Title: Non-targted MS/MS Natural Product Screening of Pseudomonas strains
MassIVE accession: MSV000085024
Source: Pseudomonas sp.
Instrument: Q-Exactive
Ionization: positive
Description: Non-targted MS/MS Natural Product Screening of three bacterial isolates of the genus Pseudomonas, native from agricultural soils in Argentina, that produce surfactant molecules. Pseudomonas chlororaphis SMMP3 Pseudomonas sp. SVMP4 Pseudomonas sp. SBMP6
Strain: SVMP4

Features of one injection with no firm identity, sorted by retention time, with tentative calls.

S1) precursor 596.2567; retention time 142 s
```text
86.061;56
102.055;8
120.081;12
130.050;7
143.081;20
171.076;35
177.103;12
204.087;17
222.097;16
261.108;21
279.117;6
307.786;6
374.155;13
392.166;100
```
Fragments with one fitting formula: 171.076 C7H11N2O3+, 143.081 C6H11N2O2+, 130.050 C5H8NO3+, 120.081 C8H10N+, 102.055 C4H8NO2+, 86.061 C4H8NO+.

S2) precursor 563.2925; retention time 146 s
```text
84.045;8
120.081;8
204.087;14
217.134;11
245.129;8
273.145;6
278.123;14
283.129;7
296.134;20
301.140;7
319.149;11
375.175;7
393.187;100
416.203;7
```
Fragments with one fitting formula: 120.081 C8H10N+. Ranked ion formulas (unconfirmed): C24H43N4O11+ (90% of fragment height).

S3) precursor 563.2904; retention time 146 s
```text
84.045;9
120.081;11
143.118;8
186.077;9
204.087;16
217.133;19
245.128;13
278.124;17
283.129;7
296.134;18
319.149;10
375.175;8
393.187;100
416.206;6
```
Fragments with one fitting formula: 143.118 C7H15N2O+, 120.081 C8H10N+.

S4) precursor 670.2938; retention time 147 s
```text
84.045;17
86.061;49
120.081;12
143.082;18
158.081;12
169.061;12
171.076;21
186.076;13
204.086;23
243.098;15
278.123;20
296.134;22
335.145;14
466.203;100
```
Fragments with one fitting formula: 171.076 C7H11N2O3+, 169.061 C7H9N2O3+, 158.081 C7H12NO3+, 143.082 C6H11N2O2+, 120.081 C8H10N+, 86.061 C4H8NO+, 84.045 C4H6NO+. Commonly read as 84.045 (glutamate or glutamine fragment), though other structures fit.

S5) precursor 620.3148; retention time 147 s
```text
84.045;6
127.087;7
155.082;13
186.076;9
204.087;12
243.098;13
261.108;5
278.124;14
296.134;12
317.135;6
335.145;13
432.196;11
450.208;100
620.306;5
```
Fragments with one fitting formula: 155.082 C7H11N2O2+, 127.087 C6H11N2O+. Ranked ion formulas (unconfirmed): C26H46N5O12+ (96% of fragment height).

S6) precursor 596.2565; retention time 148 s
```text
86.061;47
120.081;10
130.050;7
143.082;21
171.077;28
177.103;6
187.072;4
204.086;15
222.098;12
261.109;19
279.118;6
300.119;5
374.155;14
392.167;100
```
Fragments with one fitting formula: 171.077 C7H11N2O3+, 143.082 C6H11N2O2+, 130.050 C5H8NO3+, 120.081 C8H10N+.

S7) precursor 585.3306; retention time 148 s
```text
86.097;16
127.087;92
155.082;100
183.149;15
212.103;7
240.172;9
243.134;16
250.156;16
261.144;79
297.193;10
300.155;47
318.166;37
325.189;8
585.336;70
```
Fragments with one fitting formula: 155.082 C7H11N2O2+, 127.087 C6H11N2O+, 86.097 C5H12N+. Commonly read as 86.097 (leucine or isoleucine immonium), though other structures fit.

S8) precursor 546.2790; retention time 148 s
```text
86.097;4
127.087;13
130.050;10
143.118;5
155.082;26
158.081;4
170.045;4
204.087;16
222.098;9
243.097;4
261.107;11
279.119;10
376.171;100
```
Fragments with one fitting formula: 155.082 C7H11N2O2+, 130.050 C5H8NO3+, 127.087 C6H11N2O+.

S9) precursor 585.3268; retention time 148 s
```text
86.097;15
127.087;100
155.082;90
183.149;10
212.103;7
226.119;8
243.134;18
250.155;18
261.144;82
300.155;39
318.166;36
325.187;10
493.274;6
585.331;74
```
Fragments with one fitting formula: 155.082 C7H11N2O2+, 127.087 C6H11N2O+.

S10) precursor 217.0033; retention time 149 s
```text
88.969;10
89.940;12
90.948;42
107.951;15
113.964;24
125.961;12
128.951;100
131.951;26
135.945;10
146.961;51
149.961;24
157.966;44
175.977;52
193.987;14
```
Reads as inorganic or metal-containing ion.

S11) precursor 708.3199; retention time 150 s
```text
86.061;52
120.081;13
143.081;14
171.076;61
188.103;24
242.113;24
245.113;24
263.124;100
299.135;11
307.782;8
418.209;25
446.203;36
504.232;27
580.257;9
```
Fragments with one fitting formula: 171.076 C7H11N2O3+, 143.081 C6H11N2O2+, 120.081 C8H10N+, 86.061 C4H8NO+.

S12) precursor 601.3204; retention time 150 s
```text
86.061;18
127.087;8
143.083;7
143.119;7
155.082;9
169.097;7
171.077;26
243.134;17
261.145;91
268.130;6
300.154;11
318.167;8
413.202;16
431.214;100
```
Fragments with one fitting formula: 171.077 C7H11N2O3+, 169.097 C8H13N2O2+, 155.082 C7H11N2O2+, 143.119 C7H15N2O+, 86.061 C4H8NO+.

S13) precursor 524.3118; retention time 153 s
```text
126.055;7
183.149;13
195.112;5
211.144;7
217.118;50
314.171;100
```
Fragments with one fitting formula: 126.055 C6H8NO2+. Ranked ion formulas (unconfirmed): C30H42N3O5+ (68% of fragment height).

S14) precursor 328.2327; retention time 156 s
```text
86.097;4
89.060;64 <C4H9O2+>
129.102;5
133.086;55 <C6H13O3+>
169.134;5
177.112;22 <C8H17O4+>
197.129;6
229.155;45
239.150;4
283.175;100 <C12H27O7+>
328.228;12
```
[M+NH4]+ of C14H30O7; best candidate, uncertain: CCOCCOCCOCCOCCOCCOCCO. Likely class: Organooxygen compounds.
Structure candidates for C14H30O7 [M+NH4]+, most likely first: CCOCCOCCOCCOCCOCCOCCO, p=0.61; something else, p=0.39

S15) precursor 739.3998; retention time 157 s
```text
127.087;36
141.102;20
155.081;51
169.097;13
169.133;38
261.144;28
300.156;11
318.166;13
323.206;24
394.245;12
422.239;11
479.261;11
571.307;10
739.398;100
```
Fragments with one fitting formula: 169.133 C9H17N2O+, 169.097 C8H13N2O2+, 155.081 C7H11N2O2+, 141.102 C7H13N2O+, 127.087 C6H11N2O+.

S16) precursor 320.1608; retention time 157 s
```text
120.081;24 <C8H10N+>
127.087;100 <C6H11N2O+>
155.081;56 <C7H11N2O2+>
173.092;54 <C7H13N2O3+>
217.133;6 <C13H17N2O+>
245.129;5 <C14H17N2O2+>
263.139;16 <C14H19N2O3+>
303.134;5 <C16H19N2O4+>
320.161;17 <C16H22N3O4+ precursor>
```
[M+H]+ of C16H21N3O4; a weak lead is Gly-Pro-Phe, NCC(=O)N1CCCC1C(=O)NC(Cc1ccccc1)C(=O)O or something close to it.
Structure candidates for C16H21N3O4 [M+H]+, most likely first: Gly-Pro-Phe, NCC(=O)N1CCCC1C(=O)NC(Cc1ccccc1)C(=O)O, p=0.39; something else, p=0.61

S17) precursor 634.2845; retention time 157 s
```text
86.061;37 <C4H8NO+>
120.081;9 <C8H10N+>
143.082;11 <C6H11N2O2+>
171.076;55 <C7H11N2O3+>
177.103;10 <C10H13N2O+>
188.103;15 <C7H14N3O3+>
189.087;100 <C7H13N2O4+>
214.118;8
242.113;44 <C10H16N3O4+>
260.123;8
307.773;8
418.209;25 <C20H28N5O5+>
430.194;40 <C17H28N5O8+>
446.203;28
```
Likely formula C28H39N7O10 ([M+H]+, ion C28H40N7O10+). This scan alone may not settle the call.

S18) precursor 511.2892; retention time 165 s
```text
86.097;7 <C5H12N+>
127.087;100 <C6H11N2O+>
155.082;75 <C7H11N2O2+>
208.109;10 <C10H14N3O2+>
212.103;7 <C9H14N3O3+>
226.119;7 <C10H16N3O3+>
229.155;62 <C11H21N2O3+>
283.140;11 <C12H19N4O4+>
286.176;18 <C13H24N3O4+>
309.155;7 <C14H21N4O4+>
357.214;10 <C16H29N4O5+>
394.245;7 <C19H32N5O4+>
422.239;22 <C20H32N5O5+>
511.287;68 <C23H39N6O7+ precursor>
```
Likely formula C23H38N6O7 ([M+H]+, ion C23H39N6O7+).

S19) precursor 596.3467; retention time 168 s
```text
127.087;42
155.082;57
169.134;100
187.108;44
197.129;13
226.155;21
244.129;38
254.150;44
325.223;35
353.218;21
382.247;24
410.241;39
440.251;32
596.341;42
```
Fragments with one fitting formula: 169.134 C9H17N2O+, 155.082 C7H11N2O2+, 127.087 C6H11N2O+.

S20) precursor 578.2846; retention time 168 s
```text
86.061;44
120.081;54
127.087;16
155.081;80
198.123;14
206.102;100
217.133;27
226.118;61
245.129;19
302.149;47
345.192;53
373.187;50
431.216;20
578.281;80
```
Fragments with one fitting formula: 155.081 C7H11N2O2+, 127.087 C6H11N2O+, 120.081 C8H10N+, 86.061 C4H8NO+. Commonly read as 120.081 (phenylalanine immonium), though other structures fit.

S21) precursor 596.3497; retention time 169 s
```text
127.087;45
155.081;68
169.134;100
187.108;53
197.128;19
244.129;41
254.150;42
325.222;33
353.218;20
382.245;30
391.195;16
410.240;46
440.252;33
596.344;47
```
Fragments with one fitting formula: 169.134 C9H17N2O+, 155.081 C7H11N2O2+, 127.087 C6H11N2O+.

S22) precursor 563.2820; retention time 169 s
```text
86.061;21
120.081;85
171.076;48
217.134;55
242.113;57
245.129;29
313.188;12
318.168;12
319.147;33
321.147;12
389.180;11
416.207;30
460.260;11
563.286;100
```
Fragments with one fitting formula: 171.076 C7H11N2O3+, 120.081 C8H10N+. Commonly read as 120.081 (phenylalanine immonium), though other structures fit.

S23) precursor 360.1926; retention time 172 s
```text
86.097;7 <C5H12N+>
116.071;35 <C5H10NO2+>
120.081;35 <C8H10N+>
213.123;33 <C10H17N2O3+>
217.134;100 <C13H17N2O+>
245.128;56 <C14H17N2O2+>
247.110;22 <C16H13N3+•>
263.139;14 <C14H19N2O3+>
360.197;12
```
Likely Pro-Phe-Pro, O=C(NC(Cc1ccccc1)C(=O)N1CCCC1C(=O)O)C1CCCN1 or a close isomer (C19H25N3O4, [M+H]+). Likely class: Polypeptides.
Structure candidates for C19H25N3O4 [M+H]+, most likely first: Pro-Phe-Pro, O=C(NC(Cc1ccccc1)C(=O)N1CCCC1C(=O)O)C1CCCN1, p=0.72; Phe-Pro-Pro, NC(Cc1ccccc1)C(=O)N1CCCC1C(=O)N1CCCC1C(=O)O, p=0.08; something else, p=0.20

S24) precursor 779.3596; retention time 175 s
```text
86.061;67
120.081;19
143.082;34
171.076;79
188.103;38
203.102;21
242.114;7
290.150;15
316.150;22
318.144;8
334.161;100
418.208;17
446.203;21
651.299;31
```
Fragments with one fitting formula: 171.076 C7H11N2O3+, 143.082 C6H11N2O2+, 120.081 C8H10N+, 86.061 C4H8NO+. Commonly read as 120.081 (phenylalanine immonium), though other structures fit.

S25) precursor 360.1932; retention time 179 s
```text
86.097;7 <C5H12N+>
98.061;7 <C5H8NO+>
104.053;37
116.071;31 <C5H10NO2+>
120.081;44 <C8H10N+>
181.097;6 <C9H13N2O2+>
201.105;11
213.123;70 <C10H17N2O3+>
217.134;98 <C13H17N2O+>
229.102;10 <C18H13+>
229.155;100 <C11H21N2O3+>
245.129;62 <C14H17N2O2+>
263.139;42 <C14H19N2O3+>
360.193;52 <C19H26N3O4+ precursor>
```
Likely Pro-Phe-Pro, O=C(NC(Cc1ccccc1)C(=O)N1CCCC1C(=O)O)C1CCCN1 or a close isomer (C19H25N3O4, [M+H]+). Likely class: Polypeptides.
Structure candidates for C19H25N3O4 [M+H]+, most likely first: Pro-Phe-Pro, O=C(NC(Cc1ccccc1)C(=O)N1CCCC1C(=O)O)C1CCCN1, p=0.73; Phe-Pro-Pro, NC(Cc1ccccc1)C(=O)N1CCCC1C(=O)N1CCCC1C(=O)O, p=0.08; something else, p=0.19

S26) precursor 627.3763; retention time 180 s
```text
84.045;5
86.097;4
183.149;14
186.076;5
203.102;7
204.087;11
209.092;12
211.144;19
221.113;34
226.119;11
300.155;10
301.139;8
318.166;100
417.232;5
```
Ranked ion formulas (unconfirmed): C34H51N4O7+ (97% of fragment height).

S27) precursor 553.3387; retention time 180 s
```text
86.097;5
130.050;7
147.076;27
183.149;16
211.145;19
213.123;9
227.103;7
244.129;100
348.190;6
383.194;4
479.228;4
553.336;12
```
Fragments with one fitting formula: 147.076 C5H11N2O3+, 130.050 C5H8NO3+.

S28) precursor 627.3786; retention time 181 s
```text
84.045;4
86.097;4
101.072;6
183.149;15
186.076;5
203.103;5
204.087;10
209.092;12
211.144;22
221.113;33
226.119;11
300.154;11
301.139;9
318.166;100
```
Fragments with one fitting formula: 101.072 C4H9N2O+. Ranked ion formulas (unconfirmed): C31H55N4O7S+ (90% of fragment height).

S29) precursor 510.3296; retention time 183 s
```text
116.071;5 <C5H10NO2+>
126.055;5 <C6H8NO2+>
171.149;12 <C9H19N2O+>
199.145;10 <C10H19N2O2+>
213.123;42 <C10H17N2O3+>
215.139;61 <C10H19N2O3+>
312.192;100 <C15H26N3O4+>
```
Ion formula probably C25H44N5O6+. This scan alone may not settle the call.
Structure candidates for C25H43N5O6 [M+H]+, most likely first: CC(C)C(N)C(=O)NC(C(=O)NC(C(=O)N1CCCC1C(=O)N1CCCC1C(=O)O)C(C)C)C(C)C, p=0.31; something else, p=0.69
